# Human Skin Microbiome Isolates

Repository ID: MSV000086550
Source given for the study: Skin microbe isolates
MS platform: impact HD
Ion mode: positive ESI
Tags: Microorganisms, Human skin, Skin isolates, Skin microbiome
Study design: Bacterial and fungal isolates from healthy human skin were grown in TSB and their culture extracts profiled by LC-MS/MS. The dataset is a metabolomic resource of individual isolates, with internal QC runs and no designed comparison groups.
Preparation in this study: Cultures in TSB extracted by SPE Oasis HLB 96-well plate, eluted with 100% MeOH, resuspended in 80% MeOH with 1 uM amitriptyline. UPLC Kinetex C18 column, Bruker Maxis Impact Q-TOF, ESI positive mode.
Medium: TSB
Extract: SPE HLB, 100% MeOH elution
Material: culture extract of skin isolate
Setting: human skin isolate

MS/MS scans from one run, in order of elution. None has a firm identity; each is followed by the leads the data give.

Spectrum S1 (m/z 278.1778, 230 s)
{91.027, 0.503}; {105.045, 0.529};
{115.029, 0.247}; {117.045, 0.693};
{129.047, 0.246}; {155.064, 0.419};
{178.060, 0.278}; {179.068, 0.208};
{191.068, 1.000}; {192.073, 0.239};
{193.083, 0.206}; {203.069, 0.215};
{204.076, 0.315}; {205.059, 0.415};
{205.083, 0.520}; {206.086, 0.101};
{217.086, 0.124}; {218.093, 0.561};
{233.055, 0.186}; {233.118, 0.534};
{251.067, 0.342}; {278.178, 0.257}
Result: Unknown.

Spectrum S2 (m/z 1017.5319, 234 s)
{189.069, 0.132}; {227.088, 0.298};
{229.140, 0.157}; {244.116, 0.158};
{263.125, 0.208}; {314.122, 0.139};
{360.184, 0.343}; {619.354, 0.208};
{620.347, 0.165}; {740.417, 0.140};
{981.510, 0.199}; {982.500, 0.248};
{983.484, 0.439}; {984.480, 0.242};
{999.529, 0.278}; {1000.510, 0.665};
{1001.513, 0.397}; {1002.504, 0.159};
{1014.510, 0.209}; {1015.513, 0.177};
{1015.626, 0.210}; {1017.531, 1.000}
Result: Mass differences fit 2 H2O to 981.510.

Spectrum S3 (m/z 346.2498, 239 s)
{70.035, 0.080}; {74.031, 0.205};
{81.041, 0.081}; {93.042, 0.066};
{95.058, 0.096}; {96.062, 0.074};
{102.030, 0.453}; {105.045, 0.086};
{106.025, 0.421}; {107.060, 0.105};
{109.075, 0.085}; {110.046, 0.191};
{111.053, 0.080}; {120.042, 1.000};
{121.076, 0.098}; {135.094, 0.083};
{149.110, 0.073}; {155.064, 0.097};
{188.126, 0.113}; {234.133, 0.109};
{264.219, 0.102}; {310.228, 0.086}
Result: Fragments with one fitting formula: 121.076 C7H9N2+, 105.045 C6H5N2+.
